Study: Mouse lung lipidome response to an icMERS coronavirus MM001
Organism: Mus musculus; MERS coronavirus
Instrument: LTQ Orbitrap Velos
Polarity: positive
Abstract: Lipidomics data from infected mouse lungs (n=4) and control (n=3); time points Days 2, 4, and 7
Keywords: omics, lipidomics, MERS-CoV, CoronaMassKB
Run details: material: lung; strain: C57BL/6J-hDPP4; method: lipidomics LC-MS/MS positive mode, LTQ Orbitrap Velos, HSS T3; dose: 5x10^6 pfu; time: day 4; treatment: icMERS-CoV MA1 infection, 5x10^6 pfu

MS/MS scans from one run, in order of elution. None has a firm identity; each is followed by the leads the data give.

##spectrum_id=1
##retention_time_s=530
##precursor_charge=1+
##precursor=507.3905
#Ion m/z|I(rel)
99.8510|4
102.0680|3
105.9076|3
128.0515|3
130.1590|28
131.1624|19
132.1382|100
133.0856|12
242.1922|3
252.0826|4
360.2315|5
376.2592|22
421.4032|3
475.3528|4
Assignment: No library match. No formula scored well. Fragments with one fitting formula: 132.1382 C7H18NO+, 130.1590 C8H20N+.

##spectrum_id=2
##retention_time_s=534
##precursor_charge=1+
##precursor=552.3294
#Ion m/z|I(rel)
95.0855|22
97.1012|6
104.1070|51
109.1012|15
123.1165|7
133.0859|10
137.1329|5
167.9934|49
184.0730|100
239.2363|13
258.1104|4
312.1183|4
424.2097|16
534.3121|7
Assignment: Main product ions: 184.0730 C5H15NO4P+, 104.1070 C5H14NO+, 95.0855 C7H11+. C26H51NO9P+; most likely C26H50NO9P as [M+H]+. No structure assigned. Confidence 0.81.

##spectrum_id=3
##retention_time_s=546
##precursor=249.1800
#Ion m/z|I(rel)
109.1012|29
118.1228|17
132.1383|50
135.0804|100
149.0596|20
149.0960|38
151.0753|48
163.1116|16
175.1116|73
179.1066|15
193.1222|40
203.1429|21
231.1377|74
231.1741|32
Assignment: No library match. No formula scored well. Fragments with one fitting formula: 132.1383 C7H18NO+, 118.1228 C6H16NO+.

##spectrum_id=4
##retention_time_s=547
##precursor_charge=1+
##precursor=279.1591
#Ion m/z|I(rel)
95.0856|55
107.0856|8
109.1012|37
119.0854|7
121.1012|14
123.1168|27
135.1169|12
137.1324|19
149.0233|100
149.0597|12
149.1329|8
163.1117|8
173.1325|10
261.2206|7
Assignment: Fragments: 149.0233 C8H5O3+, 95.0856 C7H11+. C16H23O4+; most likely C16H22O4 as [M+H]+. No structure assigned. Class: Benzene and substituted derivatives. Confidence 0.96.
Structure candidates for C16H22O4 [M+H]+, most likely first: Dibutyl phthalate, CCCCOC(=O)c1ccccc1C(=O)OCCCC, p=30% | Diisobutyl phthalate, CC(C)COC(=O)c1ccccc1C(=O)OCC(C)C, p=10% | MEHP, CCCCC(CC)COC(=O)c1ccccc1C(=O)O, p=4% | not listed, p=56%

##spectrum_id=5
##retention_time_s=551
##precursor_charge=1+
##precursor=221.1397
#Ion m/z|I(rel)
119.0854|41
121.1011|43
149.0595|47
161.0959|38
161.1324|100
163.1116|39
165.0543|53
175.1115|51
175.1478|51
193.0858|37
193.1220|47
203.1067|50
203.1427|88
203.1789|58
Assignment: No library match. No formula scored well. Fragments with one fitting formula: 161.1324 C12H17+.

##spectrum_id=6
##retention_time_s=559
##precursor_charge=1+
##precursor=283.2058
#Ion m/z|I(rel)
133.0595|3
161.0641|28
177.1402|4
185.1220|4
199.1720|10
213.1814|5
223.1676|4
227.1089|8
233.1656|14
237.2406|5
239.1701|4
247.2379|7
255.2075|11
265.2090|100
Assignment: Ion formula probably C20H27O+. A better scan would help confirm this. Some main peaks are unassigned, so the spectrum may be mixed.

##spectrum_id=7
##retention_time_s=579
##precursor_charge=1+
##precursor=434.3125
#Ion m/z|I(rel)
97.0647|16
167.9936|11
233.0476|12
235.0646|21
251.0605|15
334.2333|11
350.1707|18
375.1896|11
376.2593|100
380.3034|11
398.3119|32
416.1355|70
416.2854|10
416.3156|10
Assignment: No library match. No formula scored well.

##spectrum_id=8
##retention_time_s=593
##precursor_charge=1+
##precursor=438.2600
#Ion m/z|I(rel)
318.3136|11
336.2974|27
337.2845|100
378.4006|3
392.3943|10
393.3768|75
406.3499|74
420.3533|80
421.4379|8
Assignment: Ion formula probably C22H36N3O6+. A better scan would help confirm this. Some main peaks are unassigned, so the spectrum may be mixed.

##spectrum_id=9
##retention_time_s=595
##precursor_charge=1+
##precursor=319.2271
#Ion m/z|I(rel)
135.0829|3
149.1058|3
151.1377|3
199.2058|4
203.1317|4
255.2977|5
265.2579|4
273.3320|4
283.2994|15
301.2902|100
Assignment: Composition C20H31O3+; not identified further. A better scan would help confirm this. Some main peaks are unassigned, so the spectrum may be mixed.

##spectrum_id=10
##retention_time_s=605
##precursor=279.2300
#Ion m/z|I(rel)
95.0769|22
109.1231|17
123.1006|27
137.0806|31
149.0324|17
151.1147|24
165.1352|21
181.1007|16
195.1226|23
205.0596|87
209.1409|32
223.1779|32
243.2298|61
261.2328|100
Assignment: Composition C18H31O2+; not identified further. A better scan would help confirm this. Some main peaks are unassigned, so the spectrum may be mixed.

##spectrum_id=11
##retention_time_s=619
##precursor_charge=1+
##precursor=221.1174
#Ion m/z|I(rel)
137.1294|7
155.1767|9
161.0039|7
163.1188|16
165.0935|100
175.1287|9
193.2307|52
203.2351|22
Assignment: Composition C13H17O3+; not identified further. A better scan would help confirm this. Some main peaks are unassigned, so the spectrum may be mixed.

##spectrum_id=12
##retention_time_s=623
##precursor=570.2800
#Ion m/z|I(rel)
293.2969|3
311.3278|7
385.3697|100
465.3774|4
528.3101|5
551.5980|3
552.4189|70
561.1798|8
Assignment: Composition C28H45NO9P+; not identified further. A better scan would help confirm this. Some main peaks are unassigned, so the spectrum may be mixed.

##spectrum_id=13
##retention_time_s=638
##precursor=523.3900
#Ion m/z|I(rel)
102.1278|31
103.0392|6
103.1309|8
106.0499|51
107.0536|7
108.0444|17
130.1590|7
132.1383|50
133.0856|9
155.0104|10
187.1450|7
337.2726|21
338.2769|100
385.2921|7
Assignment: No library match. No formula scored well. Fragments with one fitting formula: 132.1383 C7H18NO+, 106.0499 C3H8NO3+, 102.1278 C6H16N+.

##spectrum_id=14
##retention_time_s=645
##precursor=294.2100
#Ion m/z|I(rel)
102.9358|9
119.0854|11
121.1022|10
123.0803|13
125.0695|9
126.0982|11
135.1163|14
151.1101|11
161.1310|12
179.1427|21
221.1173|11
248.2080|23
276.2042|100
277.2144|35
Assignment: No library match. No formula scored well.

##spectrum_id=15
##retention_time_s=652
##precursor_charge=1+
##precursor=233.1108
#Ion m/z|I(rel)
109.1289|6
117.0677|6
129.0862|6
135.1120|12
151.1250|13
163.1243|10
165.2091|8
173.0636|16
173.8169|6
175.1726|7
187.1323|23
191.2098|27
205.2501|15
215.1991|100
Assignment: Ion formula probably C13H17N2S+. A better scan would help confirm this. Some main peaks are unassigned, so the spectrum may be mixed.

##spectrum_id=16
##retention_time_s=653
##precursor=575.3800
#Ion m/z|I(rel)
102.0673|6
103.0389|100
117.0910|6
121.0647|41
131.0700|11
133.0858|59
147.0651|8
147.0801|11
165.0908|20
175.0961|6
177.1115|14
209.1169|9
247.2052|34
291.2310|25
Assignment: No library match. Tentative formulas, best first: C30H55O10+ (score 0.21, explains 100%). Fragments with one fitting formula: 103.0389 C4H7O3+.

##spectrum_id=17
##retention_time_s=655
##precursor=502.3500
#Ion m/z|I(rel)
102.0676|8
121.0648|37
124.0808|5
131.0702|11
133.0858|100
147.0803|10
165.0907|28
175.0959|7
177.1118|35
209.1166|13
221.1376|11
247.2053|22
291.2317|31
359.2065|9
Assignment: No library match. Tentative formulas, best first: C30H48NO5+ (score 0.48, explains 91%).

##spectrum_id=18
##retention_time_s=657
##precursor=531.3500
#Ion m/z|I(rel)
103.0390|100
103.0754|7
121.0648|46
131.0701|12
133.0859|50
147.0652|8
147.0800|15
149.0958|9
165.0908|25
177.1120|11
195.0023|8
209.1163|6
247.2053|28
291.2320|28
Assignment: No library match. Tentative formulas, best first: C28H51O9+ (score 0.49, explains 94%); C32H51O4S+ (score 0.17, explains 94%). Fragments with one fitting formula: 103.0390 C4H7O3+.

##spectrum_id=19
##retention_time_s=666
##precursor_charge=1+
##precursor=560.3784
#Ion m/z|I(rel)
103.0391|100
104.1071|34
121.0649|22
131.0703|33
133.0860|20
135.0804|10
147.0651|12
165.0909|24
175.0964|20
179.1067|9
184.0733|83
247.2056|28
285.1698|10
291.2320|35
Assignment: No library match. No formula scored well. Fragments with one fitting formula: 104.1071 C5H14NO+, 103.0391 C4H7O3+. Often a marker: 104.1071 (choline); isomers are possible.

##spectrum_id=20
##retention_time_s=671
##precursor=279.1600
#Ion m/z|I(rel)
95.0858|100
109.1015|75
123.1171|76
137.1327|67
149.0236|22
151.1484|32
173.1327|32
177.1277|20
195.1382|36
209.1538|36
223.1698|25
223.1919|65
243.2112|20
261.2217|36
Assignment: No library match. Tentative formulas, best first: C16H23O4+ (score 0.25, explains 84%). Fragments with one fitting formula: 123.1171 C9H15+, 109.1015 C8H13+, 95.0858 C7H11+.

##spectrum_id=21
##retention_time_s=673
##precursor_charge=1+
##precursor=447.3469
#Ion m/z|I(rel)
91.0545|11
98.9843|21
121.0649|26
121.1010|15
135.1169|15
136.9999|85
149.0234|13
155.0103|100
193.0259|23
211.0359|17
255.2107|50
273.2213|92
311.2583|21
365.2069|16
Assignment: Fragments: 311.2583 C19H35O3+, 273.2213 C19H29O+, 255.2107 C19H27+, 121.0649 C8H9O+. Ion formula probably C28H47O4+. Confidence 0.55.

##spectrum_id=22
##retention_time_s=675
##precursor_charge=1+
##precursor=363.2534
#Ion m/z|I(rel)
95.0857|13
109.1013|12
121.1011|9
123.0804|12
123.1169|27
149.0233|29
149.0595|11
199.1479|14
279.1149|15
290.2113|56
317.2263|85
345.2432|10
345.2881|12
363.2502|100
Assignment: Ion formula probably C22H35O4+.

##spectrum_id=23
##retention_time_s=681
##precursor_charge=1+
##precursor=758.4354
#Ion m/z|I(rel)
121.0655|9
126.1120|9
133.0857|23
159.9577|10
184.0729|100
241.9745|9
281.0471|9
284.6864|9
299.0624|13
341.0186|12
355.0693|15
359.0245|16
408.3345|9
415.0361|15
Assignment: Reads as siloxane background ion. A better scan would help confirm this. Confidence 0.93.

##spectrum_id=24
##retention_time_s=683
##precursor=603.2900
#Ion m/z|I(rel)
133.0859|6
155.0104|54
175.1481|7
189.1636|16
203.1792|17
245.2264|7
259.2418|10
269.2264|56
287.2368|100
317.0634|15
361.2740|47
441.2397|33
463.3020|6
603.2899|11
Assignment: Main product ions: 287.2368 C20H31O+, 269.2264 C20H29+. Tentatively the lipid LPI 20:4 (C29H49O12P, [M+H-H2O]+). Confidence 0.56.

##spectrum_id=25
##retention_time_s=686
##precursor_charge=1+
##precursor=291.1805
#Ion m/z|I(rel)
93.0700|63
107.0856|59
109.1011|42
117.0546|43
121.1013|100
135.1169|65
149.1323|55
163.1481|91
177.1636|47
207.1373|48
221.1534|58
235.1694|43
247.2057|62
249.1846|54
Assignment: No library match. Tentative formulas, best first: C14H27O6+ (score 0.19, explains 81%); C15H23N4O2+ (score 0.16, explains 86%). Fragments with one fitting formula: 117.0546 C5H9O3+, 109.1011 C8H13+.

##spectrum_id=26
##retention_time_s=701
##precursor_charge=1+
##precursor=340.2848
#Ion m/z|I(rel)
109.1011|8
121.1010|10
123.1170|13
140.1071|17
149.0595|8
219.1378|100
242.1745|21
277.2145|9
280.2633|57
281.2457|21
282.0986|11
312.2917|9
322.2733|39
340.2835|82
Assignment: Assigned ions: 322.2733 C20H36NO2+, 281.2457 C18H33O2+, 280.2633 C18H34NO+, 242.1745 C13H24NO3+, 140.1071 C8H14NO+, 123.1170 C9H15+. Ion formula probably C20H38NO3+. Confidence 0.83.

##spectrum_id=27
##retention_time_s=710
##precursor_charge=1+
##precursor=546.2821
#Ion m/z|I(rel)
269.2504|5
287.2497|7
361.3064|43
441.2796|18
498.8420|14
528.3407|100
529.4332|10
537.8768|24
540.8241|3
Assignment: Composition C26H45NO9P+; not identified further. A better scan would help confirm this. Some main peaks are unassigned, so the spectrum may be mixed.

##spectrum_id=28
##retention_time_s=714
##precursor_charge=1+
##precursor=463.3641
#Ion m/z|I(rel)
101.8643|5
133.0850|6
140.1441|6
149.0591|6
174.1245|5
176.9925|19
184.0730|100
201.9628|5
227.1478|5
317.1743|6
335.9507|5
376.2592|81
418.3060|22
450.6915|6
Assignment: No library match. No formula scored well. Mass differences fit C2H7N to 418.3060. Fragments with one fitting formula: 140.1441 C9H18N+.

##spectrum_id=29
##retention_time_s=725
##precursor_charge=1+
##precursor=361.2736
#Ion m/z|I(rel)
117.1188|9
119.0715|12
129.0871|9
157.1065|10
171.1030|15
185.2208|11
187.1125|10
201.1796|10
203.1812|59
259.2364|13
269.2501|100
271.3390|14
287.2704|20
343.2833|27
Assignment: Composition C23H37O3+; not identified further. A better scan would help confirm this.
